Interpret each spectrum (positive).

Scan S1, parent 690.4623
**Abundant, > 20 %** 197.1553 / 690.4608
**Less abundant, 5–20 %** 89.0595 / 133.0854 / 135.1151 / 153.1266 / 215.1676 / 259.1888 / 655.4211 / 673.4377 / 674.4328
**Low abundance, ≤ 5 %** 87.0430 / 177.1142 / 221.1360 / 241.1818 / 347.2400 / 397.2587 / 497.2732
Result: Small ions: 133.0854 C6H13O3+, 89.0595 C4H9O2+. Possible markers: 133.0854 (polyethylene glycol unit), 89.0595 (polyethylene glycol unit). RT 4.4 min.

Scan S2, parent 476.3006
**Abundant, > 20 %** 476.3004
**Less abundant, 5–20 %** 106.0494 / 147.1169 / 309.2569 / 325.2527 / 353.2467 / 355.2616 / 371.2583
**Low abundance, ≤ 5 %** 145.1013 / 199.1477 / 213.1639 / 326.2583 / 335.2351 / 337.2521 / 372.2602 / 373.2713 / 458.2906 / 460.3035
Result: C27H42NO6+; most likely C27H41NO6 as [M+H]+. No structure assigned. Likely class: Steroids and steroid derivatives. Estimated probability 0.78. RT 4.4 min.
Peak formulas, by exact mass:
- m/z 476.3004 C27H42NO6+ (precursor)
- m/z 458.2906 C27H40NO5+ loss of H2O
- m/z 371.2583 C24H35O3+
- m/z 355.2616 C24H35O2+
- m/z 353.2467 C24H33O2+
- m/z 337.2521 C24H33O+
- m/z 325.2527 C23H33O+
- m/z 309.2569 C23H33+
- m/z 213.1639 C16H21+
- m/z 199.1477 C15H19+
- m/z 147.1169 C11H15+
- m/z 145.1013 C11H13+
- m/z 106.0494 C3H8NO3+

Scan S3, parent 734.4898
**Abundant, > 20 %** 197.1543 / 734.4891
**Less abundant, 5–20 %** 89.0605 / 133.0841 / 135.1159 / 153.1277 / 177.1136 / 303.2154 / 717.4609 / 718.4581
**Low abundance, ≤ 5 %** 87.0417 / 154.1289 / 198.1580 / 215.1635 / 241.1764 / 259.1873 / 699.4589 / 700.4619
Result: Losses from the precursor: NH3 to 717.4609. Small ions: 153.1277 C10H17O+. RT 4.4 min.

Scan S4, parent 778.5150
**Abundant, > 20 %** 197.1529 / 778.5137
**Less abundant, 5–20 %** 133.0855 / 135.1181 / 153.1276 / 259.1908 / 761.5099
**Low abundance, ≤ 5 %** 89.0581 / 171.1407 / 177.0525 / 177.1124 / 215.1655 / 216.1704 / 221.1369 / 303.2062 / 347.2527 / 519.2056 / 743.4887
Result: Small ions: 153.1276 C10H17O+, 133.0855 C6H13O3+. Possible markers: 133.0855 (polyethylene glycol unit). RT 4.4 min.

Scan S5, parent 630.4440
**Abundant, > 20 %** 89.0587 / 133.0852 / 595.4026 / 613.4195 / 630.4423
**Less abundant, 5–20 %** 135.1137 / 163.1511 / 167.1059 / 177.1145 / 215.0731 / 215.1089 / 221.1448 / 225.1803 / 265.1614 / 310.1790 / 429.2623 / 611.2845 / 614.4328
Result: Not annotated. RT 4.4 min.

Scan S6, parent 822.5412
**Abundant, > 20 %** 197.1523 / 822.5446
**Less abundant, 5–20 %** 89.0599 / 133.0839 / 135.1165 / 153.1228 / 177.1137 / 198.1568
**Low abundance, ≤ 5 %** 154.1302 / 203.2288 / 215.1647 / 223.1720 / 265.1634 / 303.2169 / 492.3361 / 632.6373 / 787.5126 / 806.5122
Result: Small ions: 135.1165 C10H15+, 89.0599 C4H9O2+. Possible markers: 89.0599 (polyethylene glycol unit). RT 4.4 min.

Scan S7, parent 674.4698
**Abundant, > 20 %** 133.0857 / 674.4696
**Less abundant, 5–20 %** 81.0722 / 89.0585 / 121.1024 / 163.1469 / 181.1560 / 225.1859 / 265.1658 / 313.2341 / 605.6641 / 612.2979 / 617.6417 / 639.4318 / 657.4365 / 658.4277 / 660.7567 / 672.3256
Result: Best ion formula, uncertain: C32H68NO13+. This spectrum alone may not be enough to confirm it. RT 4.4 min.

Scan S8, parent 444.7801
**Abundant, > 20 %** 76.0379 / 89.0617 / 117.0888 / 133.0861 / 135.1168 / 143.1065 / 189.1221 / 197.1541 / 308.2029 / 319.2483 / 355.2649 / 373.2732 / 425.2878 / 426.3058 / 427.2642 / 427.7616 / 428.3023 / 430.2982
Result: Small ions: 143.1065 C8H15O2+, 135.1168 C10H15+, 133.0861 C6H13O3+. Possible markers: 133.0861 (polyethylene glycol unit). RT 4.4 min.

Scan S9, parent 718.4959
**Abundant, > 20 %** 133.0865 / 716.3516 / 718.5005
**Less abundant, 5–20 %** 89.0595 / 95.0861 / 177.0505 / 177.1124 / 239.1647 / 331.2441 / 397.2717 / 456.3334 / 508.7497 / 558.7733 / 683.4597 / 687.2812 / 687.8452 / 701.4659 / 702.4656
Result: Losses from the precursor: H2O + NH3 to 683.4597. Small ions: 89.0595 C4H9O2+. Possible markers: 89.0595 (polyethylene glycol unit). RT 4.5 min.

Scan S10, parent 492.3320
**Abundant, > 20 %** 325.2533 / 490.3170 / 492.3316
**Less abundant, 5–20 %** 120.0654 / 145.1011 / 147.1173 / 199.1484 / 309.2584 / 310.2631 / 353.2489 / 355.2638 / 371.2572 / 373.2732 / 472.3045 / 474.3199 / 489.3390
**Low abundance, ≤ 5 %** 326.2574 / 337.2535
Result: C28H46NO6+; most likely C28H45NO6 as [M+H]+. No structure assigned. RT 4.5 min.

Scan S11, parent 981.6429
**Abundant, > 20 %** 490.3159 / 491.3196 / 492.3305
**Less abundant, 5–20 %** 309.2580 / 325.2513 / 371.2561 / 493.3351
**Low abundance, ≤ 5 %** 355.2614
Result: [2M+Na]+ of C27H45NO6; a weak lead is Ser-DCA, CC(CCC(=O)NC(CO)C(=O)O)C1CCC2C3CCC4CC(O)CCC4(C)C3CC(O)C12C or something close to it. Another ion of the same compound would help confirm this. Estimated probability 0.59. RT 4.5 min.
Peak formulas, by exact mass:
- m/z 490.3159 C28H44NO6+
- m/z 371.2561 C22H36NaO3+
- m/z 355.2614 C22H36NaO2+
- m/z 325.2513 C23H33O+
- m/z 309.2580 C23H33+

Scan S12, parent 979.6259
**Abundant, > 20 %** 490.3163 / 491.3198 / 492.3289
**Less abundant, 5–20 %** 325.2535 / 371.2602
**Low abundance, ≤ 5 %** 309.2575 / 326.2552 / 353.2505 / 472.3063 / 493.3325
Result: Best ion formula, uncertain: C56H87N2O12+. Likely class: Steroids and steroid derivatives. Another ion of the same compound would help confirm this. Estimated probability 0.88. RT 4.5 min.
Peak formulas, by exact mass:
- m/z 490.3163 C28H44NO6+
- m/z 472.3063 C28H42NO5+
- m/z 309.2575 C23H33+

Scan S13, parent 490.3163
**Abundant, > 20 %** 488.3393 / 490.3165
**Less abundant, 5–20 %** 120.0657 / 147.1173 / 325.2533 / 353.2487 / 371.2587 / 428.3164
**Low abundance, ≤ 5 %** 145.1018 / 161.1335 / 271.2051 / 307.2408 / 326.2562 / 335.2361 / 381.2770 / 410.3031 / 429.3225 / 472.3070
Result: Ion formula C28H44NO6+; adduct and structure open. Likely class: Steroids and steroid derivatives. Estimated probability 0.99. RT 4.5 min.
Peak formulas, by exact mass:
- m/z 490.3165 C28H44NO6+ (precursor)
- m/z 428.3164 C27H42NO3+ loss of CH2O3
- m/z 410.3031 C24H42O5+•
- m/z 381.2770 C26H37O2+
- m/z 371.2587 C24H35O3+
- m/z 325.2533 C23H33O+
- m/z 307.2408 C23H31+
- m/z 271.2051 C19H27O+
- m/z 147.1173 C11H15+
- m/z 145.1018 C11H13+
- m/z 120.0657 C4H10NO3+

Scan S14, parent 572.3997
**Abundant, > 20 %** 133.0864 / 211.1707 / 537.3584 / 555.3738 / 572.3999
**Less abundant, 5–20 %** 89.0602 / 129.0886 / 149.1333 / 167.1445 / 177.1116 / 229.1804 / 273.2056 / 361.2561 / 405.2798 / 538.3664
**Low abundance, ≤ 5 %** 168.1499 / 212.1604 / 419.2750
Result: Best ion formula, uncertain: C27H58NO11+. This spectrum alone may not be enough to confirm it. Estimated probability 0.67. RT 4.5 min.
Peak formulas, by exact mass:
- m/z 572.3999 C27H58NO11+ (precursor)
- m/z 555.3738 C27H55O11+ loss of NH3
- m/z 273.2056 C15H29O4+
- m/z 229.1804 C13H25O3+
- m/z 177.1116 C8H17O4+
- m/z 149.1333 C11H17+
- m/z 133.0864 C6H13O3+
- m/z 89.0602 C4H9O2+

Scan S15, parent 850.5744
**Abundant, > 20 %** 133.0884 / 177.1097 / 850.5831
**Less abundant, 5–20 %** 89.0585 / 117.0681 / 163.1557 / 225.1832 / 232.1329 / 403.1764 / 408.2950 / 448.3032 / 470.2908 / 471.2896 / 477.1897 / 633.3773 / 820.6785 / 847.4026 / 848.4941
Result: Small ions: 163.1557 C6H19N4O+. RT 4.5 min.

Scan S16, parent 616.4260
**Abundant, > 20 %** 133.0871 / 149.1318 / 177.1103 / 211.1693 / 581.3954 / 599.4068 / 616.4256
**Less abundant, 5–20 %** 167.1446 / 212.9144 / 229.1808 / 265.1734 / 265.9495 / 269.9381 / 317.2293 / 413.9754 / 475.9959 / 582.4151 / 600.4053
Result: Small ions: 149.1318 C11H17+. RT 4.5 min.

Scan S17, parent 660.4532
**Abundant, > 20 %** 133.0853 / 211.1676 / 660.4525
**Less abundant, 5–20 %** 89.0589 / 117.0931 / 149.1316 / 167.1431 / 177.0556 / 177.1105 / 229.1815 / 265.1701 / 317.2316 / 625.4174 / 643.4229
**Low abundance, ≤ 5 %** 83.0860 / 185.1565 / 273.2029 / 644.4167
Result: Small ions: 167.1431 C11H19O+, 83.0860 C6H11+. RT 4.6 min.

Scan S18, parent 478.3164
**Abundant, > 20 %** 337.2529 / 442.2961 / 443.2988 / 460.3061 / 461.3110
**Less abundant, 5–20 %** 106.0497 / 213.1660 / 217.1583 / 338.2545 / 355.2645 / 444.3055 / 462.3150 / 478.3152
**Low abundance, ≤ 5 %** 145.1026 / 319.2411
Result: C27H44NO6+; most likely C27H43NO6 as [M+H]+. No structure assigned. Likely class: Steroids and steroid derivatives. Estimated probability 0.78. RT 4.6 min.
Peak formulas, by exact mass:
- m/z 478.3152 C27H44NO6+ (precursor)
- m/z 460.3061 C27H42NO5+ loss of H2O
- m/z 442.2961 C27H40NO4+ loss of 2 H2O
- m/z 337.2529 C24H33O+
- m/z 319.2411 C24H31+
- m/z 217.1583 C15H21O+
- m/z 106.0497 C3H8NO3+

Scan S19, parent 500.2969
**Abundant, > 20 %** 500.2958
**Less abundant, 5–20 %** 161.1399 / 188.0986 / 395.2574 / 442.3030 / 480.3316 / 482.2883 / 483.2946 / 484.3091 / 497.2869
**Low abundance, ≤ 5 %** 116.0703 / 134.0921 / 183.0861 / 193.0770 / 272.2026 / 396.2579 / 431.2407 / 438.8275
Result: Small ions: 161.1399 C6H17N4O+, 116.0703 C5H10NO2+. RT 4.6 min.

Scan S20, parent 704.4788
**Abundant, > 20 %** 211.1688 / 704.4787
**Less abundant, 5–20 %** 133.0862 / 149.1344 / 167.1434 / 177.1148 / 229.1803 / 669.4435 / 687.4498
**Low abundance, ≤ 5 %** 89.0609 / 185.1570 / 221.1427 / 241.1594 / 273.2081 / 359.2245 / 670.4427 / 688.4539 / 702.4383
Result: Losses from the precursor: NH3 to 687.4498. Small ions: 167.1434 C11H19O+, 133.0862 C6H13O3+. Possible markers: 133.0862 (polyethylene glycol unit). RT 4.6 min.

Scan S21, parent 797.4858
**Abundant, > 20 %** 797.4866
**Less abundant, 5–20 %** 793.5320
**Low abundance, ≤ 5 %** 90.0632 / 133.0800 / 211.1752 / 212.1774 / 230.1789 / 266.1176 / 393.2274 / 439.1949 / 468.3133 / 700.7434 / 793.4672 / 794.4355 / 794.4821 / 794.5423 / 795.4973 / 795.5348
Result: Unassigned. RT 4.6 min.

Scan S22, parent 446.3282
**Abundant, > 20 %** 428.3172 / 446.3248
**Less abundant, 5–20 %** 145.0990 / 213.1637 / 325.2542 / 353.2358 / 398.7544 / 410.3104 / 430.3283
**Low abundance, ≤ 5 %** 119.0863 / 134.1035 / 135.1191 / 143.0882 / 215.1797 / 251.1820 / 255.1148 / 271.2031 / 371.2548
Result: Losses from the precursor: H2O to 428.3172. RT 4.6 min.

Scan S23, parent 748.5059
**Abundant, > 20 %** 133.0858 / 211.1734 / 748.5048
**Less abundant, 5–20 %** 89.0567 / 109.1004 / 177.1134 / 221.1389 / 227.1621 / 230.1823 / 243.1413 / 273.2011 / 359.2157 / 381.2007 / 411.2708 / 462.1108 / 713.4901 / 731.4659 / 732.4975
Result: Small ions: 133.0858 C6H13O3+. Possible markers: 133.0858 (polyethylene glycol unit). RT 4.6 min.

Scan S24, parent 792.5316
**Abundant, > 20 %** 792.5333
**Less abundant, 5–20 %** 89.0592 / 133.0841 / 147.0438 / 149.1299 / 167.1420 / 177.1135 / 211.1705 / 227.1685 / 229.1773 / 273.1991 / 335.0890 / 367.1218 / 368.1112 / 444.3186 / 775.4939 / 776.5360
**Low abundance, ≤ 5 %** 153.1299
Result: Small ions: 89.0592 C4H9O2+. Possible markers: 89.0592 (polyethylene glycol unit). RT 4.6 min.

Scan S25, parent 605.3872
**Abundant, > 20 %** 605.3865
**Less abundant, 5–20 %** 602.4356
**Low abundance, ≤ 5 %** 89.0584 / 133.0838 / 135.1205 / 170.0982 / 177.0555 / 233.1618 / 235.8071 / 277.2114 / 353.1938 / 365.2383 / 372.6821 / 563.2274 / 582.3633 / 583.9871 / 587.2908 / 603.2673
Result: Best ion formula, uncertain: C42H50N2Na+. Another ion of the same compound would help confirm this. RT 4.6 min.

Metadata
Species: Homo sapiens
MS platform: maXis impact HD
Preparation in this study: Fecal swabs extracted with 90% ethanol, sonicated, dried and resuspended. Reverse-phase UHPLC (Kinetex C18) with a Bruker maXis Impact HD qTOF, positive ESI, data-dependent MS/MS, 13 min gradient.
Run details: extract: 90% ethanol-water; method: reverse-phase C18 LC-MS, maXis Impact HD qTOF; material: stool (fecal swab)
Dataset: American Gut Phase 1 - Metabolomics
